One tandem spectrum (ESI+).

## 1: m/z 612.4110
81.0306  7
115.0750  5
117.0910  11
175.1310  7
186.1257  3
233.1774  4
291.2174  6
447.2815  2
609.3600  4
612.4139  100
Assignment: Unassigned. Retention time: 6.7 min.

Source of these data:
Instrument: maXis
Method: RP C18 LC-MS/MS positive, maXis qTOF
Run type: blank
Title: AMG 500 antibiotics 09222016
